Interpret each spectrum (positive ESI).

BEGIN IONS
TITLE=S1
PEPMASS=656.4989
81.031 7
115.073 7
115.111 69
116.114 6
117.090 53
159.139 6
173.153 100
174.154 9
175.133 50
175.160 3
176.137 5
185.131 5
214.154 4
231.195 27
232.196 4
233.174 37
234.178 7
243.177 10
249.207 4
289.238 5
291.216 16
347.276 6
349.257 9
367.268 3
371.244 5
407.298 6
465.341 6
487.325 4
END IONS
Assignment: Ion C33H70NO11+, likely [M+NH4]+ of C33H66O11; structure open. Estimated probability 0.86. tR 554 s.
Peak formulas, by exact mass: m/z 465.341 C24H49O8+; m/z 407.298 C21H43O7+; m/z 349.257 C18H37O6+; m/z 347.276 C26H35+; m/z 291.216 C15H31O5+; m/z 289.238 C16H33O4+; m/z 233.174 C12H25O4+; m/z 231.195 C13H27O3+; m/z 175.133 C9H19O3+; m/z 173.153 C10H21O2+; m/z 159.139 C9H19O2+; m/z 117.090 C6H13O2+; m/z 115.111 C7H15O+

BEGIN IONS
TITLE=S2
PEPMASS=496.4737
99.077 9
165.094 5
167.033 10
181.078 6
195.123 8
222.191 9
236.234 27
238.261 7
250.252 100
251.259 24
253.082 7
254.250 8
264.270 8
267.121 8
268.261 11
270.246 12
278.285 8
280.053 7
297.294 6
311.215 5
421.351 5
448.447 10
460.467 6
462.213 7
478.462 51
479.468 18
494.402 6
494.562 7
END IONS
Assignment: Ion C31H62NO3+, likely [M+H]+ of C31H61NO3; structure open. Likely class: Sphingolipids. Estimated probability 0.84. tR 548 s.
Peak formulas, by exact mass: m/z 478.462 C31H60NO2+ (loss of H2O); m/z 448.447 C30H58NO+ (loss of CH4O2); m/z 278.285 C19H36N+; m/z 268.261 C17H34NO+; m/z 264.270 C18H34N+; m/z 250.252 C17H32N+

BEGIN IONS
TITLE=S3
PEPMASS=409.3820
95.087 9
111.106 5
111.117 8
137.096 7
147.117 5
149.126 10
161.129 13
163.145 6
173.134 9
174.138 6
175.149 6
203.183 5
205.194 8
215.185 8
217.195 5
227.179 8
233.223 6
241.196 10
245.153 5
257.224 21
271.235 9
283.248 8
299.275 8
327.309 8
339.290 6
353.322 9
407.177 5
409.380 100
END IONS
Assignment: Best ion formula, uncertain: C30H49+. tR 554 s.

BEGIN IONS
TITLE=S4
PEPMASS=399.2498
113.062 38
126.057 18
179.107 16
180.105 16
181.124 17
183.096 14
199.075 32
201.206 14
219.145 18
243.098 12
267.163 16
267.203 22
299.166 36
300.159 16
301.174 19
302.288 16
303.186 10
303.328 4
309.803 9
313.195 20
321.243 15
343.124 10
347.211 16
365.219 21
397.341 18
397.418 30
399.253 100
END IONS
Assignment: Composition C18H40O7P+; not identified further. A better scan would help confirm this. Some main peaks are unassigned, so the spectrum may be mixed. tR 567 s.

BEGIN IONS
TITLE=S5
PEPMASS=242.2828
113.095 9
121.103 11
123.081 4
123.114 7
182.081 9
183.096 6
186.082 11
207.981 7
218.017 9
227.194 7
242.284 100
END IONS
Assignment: Best ion formula, uncertain: C16H36N+. tR 547 s.

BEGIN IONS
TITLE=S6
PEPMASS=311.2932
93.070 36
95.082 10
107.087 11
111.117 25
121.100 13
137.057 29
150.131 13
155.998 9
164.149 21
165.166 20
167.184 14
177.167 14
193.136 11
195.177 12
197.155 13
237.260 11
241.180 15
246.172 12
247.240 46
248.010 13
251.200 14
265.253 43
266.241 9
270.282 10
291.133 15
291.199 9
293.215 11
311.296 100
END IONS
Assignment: Best ion formula, uncertain: C20H39O2+. tR 533 s.

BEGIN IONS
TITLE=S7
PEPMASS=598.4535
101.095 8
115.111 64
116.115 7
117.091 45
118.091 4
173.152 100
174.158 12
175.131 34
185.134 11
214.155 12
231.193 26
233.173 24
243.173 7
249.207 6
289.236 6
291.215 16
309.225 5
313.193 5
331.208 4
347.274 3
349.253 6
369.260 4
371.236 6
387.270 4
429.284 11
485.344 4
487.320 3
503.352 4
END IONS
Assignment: Ion C30H64NO10+, likely [M+NH4]+ of C30H60O10; structure open. Estimated probability 0.76. tR 533 s.
Peak formulas, by exact mass: m/z 485.344 C27H49O7+; m/z 309.225 C15H33O6+; m/z 291.215 C15H31O5+; m/z 289.236 C16H33O4+; m/z 249.207 C13H29O4+; m/z 243.173 C17H23O+; m/z 233.173 C12H25O4+; m/z 173.152 C10H21O2+; m/z 117.091 C6H13O2+; m/z 115.111 C7H15O+; m/z 101.095 C6H13O+

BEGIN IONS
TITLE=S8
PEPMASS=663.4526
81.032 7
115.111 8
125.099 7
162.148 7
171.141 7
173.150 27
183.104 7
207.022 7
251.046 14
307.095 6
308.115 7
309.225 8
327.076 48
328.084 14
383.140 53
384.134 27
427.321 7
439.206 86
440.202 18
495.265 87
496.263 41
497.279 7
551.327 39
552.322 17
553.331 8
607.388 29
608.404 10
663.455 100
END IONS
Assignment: Ion C42H64O4P+, likely [M+H]+ of C42H63O4P; structure open. Likely class: Organic phosphoric acids and derivatives. Estimated probability 0.84. tR 558 s.
Peak formulas, by exact mass: m/z 663.455 precursor; m/z 607.388 C38H56O4P+ (loss of C4H8); m/z 551.327 C34H48O4P+; m/z 497.279 C30H42O4P+; m/z 495.265 C30H40O4P+; m/z 383.140 C22H24O4P+; m/z 327.076 C18H16O4P+; m/z 251.046 C12H12O4P+; m/z 115.111 C7H15O+
Possible structures for C42H63O4P [M+H]+ (probability): Tris(2,4-di-tert-butylphenyl)phosphate, CC(C)(C)c1ccc(OP(=O)(Oc2ccc(C(C)(C)C)cc2C(C)(C)C)Oc2ccc(C(C)(C)C)cc2C(C)(C)C)c(C(C)(C)C)c1: 0.21; tris(2,6-ditert-butylphenyl) phosphate, CC(C)(C)c1cccc(C(C)(C)C)c1OP(=O)(Oc1c(C(C)(C)C)cccc1C(C)(C)C)Oc1c(C(C)(C)C)cccc1C(C)(C)C: 0.03; other: 0.76

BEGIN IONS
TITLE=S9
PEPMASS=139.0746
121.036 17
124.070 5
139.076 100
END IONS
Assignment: Best ion formula, uncertain: C8H11O2+. A better scan would help confirm this. tR 574 s.

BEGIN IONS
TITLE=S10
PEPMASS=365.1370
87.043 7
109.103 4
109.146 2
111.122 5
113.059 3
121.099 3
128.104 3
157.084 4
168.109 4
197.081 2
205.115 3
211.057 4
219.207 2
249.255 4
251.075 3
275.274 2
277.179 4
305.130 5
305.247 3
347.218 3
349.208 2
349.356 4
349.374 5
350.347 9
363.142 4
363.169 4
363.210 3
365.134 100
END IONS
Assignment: Best ion formula, uncertain: C20H22NaO5+. A better scan would help confirm this. tR 538 s.

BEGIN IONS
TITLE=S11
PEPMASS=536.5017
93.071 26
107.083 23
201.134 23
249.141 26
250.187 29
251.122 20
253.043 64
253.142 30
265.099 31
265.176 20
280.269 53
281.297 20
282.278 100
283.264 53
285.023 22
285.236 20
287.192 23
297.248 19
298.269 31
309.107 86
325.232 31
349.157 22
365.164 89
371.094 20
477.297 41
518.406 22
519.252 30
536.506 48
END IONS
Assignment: Best ion formula, uncertain: C34H66NO3+. Some main peaks are unassigned, so the spectrum may be mixed. tR 536 s.

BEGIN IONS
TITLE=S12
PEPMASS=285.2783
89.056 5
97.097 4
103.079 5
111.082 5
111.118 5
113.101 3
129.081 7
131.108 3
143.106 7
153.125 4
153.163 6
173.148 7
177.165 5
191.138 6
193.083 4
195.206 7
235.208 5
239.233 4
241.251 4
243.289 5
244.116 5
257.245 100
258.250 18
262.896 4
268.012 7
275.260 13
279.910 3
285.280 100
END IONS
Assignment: Likely ethyl hexadecanoate, CCCCCCCCCCCCCCCC(=O)OCC or a close isomer (C18H36O2, [M+H]+). Likely class: Fatty Acyls. Estimated probability 0.77. tR 529 s.
Peak formulas, by exact mass: m/z 285.280 precursor; m/z 257.245 C16H33O2+ (loss of C2H4); m/z 241.251 C16H33O+ (loss of C2H4O); m/z 153.163 C11H21+; m/z 143.106 C8H15O2+; m/z 111.118 C8H15+
Possible structures for C18H36O2 [M+H]+ (probability): ethyl hexadecanoate, CCCCCCCCCCCCCCCC(=O)OCC: 0.25; other: 0.75

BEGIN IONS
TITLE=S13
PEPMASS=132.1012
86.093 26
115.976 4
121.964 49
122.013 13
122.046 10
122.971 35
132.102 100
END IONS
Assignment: Composition C6H14NO2+; not identified further. A better scan would help confirm this. tR 527 s.

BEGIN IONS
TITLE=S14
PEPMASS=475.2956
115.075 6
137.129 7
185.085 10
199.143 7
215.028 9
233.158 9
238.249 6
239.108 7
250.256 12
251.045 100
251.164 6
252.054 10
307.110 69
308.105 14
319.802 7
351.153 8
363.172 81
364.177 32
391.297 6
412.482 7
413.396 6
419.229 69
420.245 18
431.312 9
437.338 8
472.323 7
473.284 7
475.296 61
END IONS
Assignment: Ion C28H44O4P+, likely [M+H]+ of C28H43O4P; structure open. Likely class: Organic phosphoric acids and derivatives. Estimated probability 0.86. tR 547 s.
Peak formulas, by exact mass: m/z 475.296 precursor; m/z 391.297 C28H39O+ (loss of H5O3P); m/z 363.172 C20H28O4P+; m/z 307.110 C16H20O4P+; m/z 251.045 C12H12O4P+
Possible structures for C28H43O4P [M+H]+ (probability): bis(2,4-ditert-butylphenyl) hydrogen phosphate, CC(C)(C)c1ccc(OP(=O)(O)Oc2ccc(C(C)(C)C)cc2C(C)(C)C)c(C(C)(C)C)c1: 0.30; bis(2,6-ditert-butylphenyl) hydrogen phosphate, CC(C)(C)c1cccc(C(C)(C)C)c1OP(=O)(O)Oc1c(C(C)(C)C)cccc1C(C)(C)C: 0.07; CC(C)(C)CC(C)(C)c1ccc(OP(=O)(O)Oc2ccc(C(C)(C)CC(C)(C)C)cc2)cc1: 0.04; bis(3,5-ditert-butylphenyl) hydrogen phosphate, CC(C)(C)c1cc(OP(=O)(O)Oc2cc(C(C)(C)C)cc(C(C)(C)C)c2)cc(C(C)(C)C)c1: 0.03; other: 0.56

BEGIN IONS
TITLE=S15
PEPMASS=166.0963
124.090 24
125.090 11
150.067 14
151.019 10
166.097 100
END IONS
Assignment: Best ion formula, uncertain: C8H12N3O+. A better scan would help confirm this. tR 536 s.

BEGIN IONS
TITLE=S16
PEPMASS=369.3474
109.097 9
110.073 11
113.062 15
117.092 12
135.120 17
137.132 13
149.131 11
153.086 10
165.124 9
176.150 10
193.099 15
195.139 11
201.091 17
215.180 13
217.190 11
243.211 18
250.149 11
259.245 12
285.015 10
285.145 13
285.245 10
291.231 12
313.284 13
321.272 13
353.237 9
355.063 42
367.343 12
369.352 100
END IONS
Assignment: Precursor loses C4H8 to 313.284. Low-mass fragments fit 137.132 C10H17+, 117.092 C6H13O2+. No confident formula. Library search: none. tR 553 s.

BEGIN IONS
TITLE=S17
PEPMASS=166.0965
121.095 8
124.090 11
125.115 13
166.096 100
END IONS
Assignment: Best ion formula, uncertain: C8H12N3O+. A better scan would help confirm this. tR 571 s.

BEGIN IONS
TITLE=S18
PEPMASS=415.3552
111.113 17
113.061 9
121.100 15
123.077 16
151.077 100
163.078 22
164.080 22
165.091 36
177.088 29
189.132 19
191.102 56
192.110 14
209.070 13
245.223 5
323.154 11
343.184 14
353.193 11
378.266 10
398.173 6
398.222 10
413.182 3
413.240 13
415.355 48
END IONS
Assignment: Best ion formula, uncertain: C28H47O2+. Some main peaks are unassigned, so the spectrum may be mixed. tR 568 s.

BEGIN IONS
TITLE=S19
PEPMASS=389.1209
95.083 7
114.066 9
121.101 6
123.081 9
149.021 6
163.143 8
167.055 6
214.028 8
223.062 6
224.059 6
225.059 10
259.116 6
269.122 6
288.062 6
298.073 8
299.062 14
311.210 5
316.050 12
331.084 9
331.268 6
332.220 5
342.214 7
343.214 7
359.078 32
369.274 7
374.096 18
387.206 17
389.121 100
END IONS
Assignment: Best ion formula, uncertain: C20H21O8+. A better scan would help confirm this. tR 572 s.

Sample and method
Sample origin: Homo sapiens
Instrument: maXis
Preparation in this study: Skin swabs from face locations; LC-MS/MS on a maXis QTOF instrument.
Time: end of washout, week 4
Treatment: no cleanser (washout, water only)
Material: facial skin swab
Dataset: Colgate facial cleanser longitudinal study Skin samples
